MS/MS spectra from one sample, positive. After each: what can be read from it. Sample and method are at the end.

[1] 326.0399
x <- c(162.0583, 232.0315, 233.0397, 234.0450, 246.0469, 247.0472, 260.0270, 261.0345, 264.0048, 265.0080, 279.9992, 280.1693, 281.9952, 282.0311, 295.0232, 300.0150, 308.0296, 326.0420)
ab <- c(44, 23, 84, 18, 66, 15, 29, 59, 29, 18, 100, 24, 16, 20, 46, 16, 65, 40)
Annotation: Ion formula C11H12N5O3S2+; adduct and structure open. (p = 0.95). RT = 164 s.
Annotated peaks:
246.0469 C10H8N5OS+
295.0232 C10H9N5O2S2+•
308.0296 C11H10N5O2S2+
326.0420 precursor

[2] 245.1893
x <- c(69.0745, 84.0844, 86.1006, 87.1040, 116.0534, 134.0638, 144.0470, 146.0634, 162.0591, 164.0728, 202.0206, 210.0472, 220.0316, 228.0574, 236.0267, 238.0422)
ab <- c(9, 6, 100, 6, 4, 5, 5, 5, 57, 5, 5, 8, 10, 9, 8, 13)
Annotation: Ion formula probably C12H25N2O3+. This scan alone may not settle the call. Some main peaks are unassigned, so the spectrum may be mixed. RT = 164 s

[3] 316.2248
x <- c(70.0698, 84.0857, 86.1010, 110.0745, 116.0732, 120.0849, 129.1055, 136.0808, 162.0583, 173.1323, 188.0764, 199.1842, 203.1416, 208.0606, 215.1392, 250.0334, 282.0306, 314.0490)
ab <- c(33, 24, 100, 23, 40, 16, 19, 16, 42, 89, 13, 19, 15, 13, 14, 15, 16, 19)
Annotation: Ion formula probably C15H30N3O4+. This scan alone may not settle the call. Some main peaks are unassigned, so the spectrum may be mixed. RT = 165 s

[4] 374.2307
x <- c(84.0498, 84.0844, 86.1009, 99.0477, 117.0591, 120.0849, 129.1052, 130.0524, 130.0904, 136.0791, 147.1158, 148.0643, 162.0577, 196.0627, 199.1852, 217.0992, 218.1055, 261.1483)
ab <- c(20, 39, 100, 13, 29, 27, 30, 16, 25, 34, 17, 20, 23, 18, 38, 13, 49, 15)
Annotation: Ion formula probably C17H32N3O6+. Some main peaks are unassigned, so the spectrum may be mixed. RT = 167 s

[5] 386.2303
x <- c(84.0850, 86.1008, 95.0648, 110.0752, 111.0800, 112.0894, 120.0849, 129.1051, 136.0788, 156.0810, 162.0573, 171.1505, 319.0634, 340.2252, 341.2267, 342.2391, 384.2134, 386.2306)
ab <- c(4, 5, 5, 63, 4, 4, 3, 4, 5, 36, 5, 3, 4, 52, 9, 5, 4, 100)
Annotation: Ion formula probably C18H32N3O6+. This scan alone may not settle the call. (p = 0.72). RT = 167 s.
Annotated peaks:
156.0810 C11H10N+
171.1505 C9H19N2O+
340.2252 C17H30N3O4+
342.2391 C17H32N3O4+
386.2306 precursor

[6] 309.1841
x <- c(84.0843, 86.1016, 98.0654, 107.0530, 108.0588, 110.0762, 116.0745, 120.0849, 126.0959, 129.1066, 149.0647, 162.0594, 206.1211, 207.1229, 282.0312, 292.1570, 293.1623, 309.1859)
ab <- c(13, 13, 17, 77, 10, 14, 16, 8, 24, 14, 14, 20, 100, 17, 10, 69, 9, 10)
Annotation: Ion formula probably C16H25N2O4+. This scan alone may not settle the call. Some main peaks are unassigned, so the spectrum may be mixed. RT = 168 s

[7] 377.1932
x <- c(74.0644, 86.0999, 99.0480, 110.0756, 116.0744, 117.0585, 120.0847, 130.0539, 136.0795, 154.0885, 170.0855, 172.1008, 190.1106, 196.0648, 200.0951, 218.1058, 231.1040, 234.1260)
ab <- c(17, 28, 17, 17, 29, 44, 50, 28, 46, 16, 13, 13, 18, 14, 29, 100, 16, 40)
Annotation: Ion formula C16H29N2O8+; adduct and structure open. This scan alone may not settle the call. Some main peaks are unassigned, so the spectrum may be mixed. RT = 168 s

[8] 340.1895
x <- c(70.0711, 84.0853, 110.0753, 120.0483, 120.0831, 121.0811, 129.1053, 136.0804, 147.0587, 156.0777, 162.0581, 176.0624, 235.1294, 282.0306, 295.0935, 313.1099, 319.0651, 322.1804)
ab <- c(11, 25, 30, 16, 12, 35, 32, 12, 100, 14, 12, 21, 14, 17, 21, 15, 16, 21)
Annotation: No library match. Formula: undetermined. Mass differences fit H2O to 322.1804. RT = 169 s

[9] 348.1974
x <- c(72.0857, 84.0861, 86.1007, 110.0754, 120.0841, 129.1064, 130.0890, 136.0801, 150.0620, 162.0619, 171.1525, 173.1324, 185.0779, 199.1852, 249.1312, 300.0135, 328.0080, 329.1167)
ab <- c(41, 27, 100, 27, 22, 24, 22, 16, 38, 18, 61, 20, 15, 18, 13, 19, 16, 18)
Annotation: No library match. Formula: undetermined. RT = 170 s

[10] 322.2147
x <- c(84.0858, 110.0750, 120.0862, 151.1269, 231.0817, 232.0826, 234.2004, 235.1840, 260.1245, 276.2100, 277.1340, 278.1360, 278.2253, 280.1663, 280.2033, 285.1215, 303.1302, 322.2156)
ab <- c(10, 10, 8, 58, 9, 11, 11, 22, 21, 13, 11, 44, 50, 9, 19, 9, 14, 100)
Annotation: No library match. Formula: undetermined. Mass differences fit C2H2O to 280.2033, C3H6 to 280.1663, CO2 to 278.2253, CH2O2 to 276.2100. RT = 170 s

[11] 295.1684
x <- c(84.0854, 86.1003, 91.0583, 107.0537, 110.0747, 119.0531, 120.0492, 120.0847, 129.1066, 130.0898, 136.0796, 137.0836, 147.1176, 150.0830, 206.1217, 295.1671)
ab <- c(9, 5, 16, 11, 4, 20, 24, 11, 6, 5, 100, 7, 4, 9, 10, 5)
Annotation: Ion formula probably C15H23N2O4+. This scan alone may not settle the call. Some main peaks are unassigned, so the spectrum may be mixed. RT = 170 s

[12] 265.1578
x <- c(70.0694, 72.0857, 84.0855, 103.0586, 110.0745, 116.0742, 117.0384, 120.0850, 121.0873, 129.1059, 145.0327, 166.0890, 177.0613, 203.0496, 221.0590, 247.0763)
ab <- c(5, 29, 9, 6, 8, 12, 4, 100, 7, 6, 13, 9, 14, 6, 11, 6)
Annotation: Likely formula C14H20N2O3 ([M+H]+, ion C14H21N2O3+). Some main peaks are unassigned, so the spectrum may be mixed. RT = 171 s

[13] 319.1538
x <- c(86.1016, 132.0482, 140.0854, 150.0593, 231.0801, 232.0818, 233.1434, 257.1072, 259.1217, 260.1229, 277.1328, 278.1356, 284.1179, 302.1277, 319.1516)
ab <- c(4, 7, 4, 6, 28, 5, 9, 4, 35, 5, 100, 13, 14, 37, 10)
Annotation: Ion formula probably C14H19N6O3+. This scan alone may not settle the call. (p = 0.75). RT = 171 s.
Annotated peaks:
259.1217 C13H15N4O2+
277.1328 C13H17N4O3+
284.1179 C14H14N5O2+
302.1277 C14H16N5O3+
319.1516 precursor

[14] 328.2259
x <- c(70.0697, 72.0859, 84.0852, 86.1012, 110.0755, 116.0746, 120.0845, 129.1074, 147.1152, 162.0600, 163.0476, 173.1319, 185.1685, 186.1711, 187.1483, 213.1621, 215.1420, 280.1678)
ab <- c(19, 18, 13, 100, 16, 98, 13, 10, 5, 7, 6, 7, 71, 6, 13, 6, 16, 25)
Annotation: Ion formula probably C16H30N3O4+. This scan alone may not settle the call. Some main peaks are unassigned, so the spectrum may be mixed. RT = 172 s

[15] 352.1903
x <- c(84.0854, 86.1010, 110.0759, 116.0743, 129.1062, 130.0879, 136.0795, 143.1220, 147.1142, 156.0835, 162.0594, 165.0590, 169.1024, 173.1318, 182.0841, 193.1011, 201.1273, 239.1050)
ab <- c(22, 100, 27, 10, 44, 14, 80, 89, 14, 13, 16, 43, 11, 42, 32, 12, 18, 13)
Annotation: Ion formula probably C17H26N3O5+. This scan alone may not settle the call. Some main peaks are unassigned, so the spectrum may be mixed. RT = 173 s

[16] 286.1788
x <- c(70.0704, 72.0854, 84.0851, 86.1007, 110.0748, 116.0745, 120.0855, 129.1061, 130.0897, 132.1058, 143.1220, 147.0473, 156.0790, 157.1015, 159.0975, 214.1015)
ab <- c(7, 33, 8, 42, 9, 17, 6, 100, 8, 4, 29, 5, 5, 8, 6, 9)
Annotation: Likely formula C13H23N3O4 ([M+H]+, ion C13H24N3O4+). Some main peaks are unassigned, so the spectrum may be mixed. RT = 175 s

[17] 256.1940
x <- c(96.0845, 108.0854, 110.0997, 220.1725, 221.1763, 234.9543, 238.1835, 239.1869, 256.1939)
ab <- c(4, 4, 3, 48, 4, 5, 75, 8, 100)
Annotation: Likely formula C14H25NO3 ([M+H]+, ion C14H26NO3+). This scan alone may not settle the call. (p = 0.78). RT = 176 s.
Annotated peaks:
220.1725 C14H22NO+
238.1835 C14H24NO2+
256.1939 precursor

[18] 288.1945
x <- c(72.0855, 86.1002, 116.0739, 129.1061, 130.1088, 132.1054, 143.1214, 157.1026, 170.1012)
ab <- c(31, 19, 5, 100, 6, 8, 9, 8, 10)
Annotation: Likely formula C13H25N3O4 ([M+H]+, ion C13H26N3O4+). Some main peaks are unassigned, so the spectrum may be mixed. RT = 176 s

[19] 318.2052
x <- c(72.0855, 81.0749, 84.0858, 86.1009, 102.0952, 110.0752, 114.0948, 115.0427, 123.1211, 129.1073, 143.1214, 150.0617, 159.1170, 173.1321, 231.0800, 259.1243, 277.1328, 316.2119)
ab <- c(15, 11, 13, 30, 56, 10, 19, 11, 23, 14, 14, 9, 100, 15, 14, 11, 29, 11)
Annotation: Ion formula probably C14H28N3O5+. This scan alone may not settle the call. Some main peaks are unassigned, so the spectrum may be mixed. RT = 177 s

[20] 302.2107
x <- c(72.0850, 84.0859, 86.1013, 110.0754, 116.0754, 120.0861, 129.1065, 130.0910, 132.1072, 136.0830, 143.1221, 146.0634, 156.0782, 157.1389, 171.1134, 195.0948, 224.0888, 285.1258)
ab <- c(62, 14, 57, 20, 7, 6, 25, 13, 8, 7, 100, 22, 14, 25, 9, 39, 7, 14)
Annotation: Ion formula probably C14H28N3O4+. This scan alone may not settle the call. Some main peaks are unassigned, so the spectrum may be mixed. RT = 178 s

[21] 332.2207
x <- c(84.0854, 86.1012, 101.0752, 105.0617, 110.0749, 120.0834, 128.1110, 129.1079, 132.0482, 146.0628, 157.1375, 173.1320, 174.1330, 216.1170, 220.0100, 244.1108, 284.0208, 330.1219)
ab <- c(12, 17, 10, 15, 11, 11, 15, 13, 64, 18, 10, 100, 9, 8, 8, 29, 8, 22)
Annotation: Likely formula C15H29N3O5 ([M+H]+, ion C15H30N3O5+). Some main peaks are unassigned, so the spectrum may be mixed. RT = 179 s

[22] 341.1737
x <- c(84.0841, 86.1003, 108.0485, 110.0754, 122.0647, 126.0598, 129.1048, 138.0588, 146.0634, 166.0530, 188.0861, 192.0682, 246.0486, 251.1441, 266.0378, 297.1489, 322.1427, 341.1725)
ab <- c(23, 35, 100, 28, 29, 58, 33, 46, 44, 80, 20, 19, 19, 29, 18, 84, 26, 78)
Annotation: Ion formula probably C16H25N2O6+. May be an in-source fragment. Some main peaks are unassigned, so the spectrum may be mixed. RT = 180 s

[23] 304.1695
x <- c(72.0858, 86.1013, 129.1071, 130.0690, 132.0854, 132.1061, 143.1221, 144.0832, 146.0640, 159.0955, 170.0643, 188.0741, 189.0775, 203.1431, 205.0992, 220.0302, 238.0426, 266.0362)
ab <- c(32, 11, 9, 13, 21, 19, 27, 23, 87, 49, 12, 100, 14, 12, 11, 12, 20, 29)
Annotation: Ion formula C16H22N3O3+; adduct and structure open. This scan alone may not settle the call. Some main peaks are unassigned, so the spectrum may be mixed. RT = 183 s

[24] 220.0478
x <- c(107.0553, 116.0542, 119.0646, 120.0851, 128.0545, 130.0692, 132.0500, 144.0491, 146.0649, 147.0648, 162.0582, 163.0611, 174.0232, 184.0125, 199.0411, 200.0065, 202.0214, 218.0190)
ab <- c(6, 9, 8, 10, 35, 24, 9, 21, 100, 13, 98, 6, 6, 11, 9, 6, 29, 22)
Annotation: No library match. Ranked ion formulas (unconfirmed): C8H14NO2S2+, score 0.69. Top candidate: [M+H]+ of C8H13NO2S2. If C8H14NO2S2+: fragment formulas: 162.0582 C6H12NO2S+, 146.0649 C6H12NOS+, 144.0491 C6H10NOS+, 130.0692 C6H12NS+, 128.0545 C6H10NS+, 120.0851 C5H14NS+, 116.0542 C5H10NS+. RT = 183 s

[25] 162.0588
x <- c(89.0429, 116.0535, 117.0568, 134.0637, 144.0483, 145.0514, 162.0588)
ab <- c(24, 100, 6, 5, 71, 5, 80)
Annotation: Ion formula probably C6H12NO2S+. This scan alone may not settle the call. (p = 0.89). RT = 184 s.
Annotated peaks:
89.0429 C4H9S+
116.0535 C5H10NS+
134.0637 C5H12NOS+
144.0483 C6H10NOS+
162.0588 precursor

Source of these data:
Organism or sample type: Mus musculus
Mass spectrometer: impact
Sample metadata: material: feces; health: Chagas disease (infected); method: LC-MS C18 positive ESI, maXis Impact; extract: 50% methanol; time: day 17 post-infection; infection phase: post; treatment: Trypanosoma cruzi infection (CL+Luc); latitude and longitude as deposited: 32.84 N, 117.26 W
Keywords: Chagas, fecal, Trypanosoma cruzi
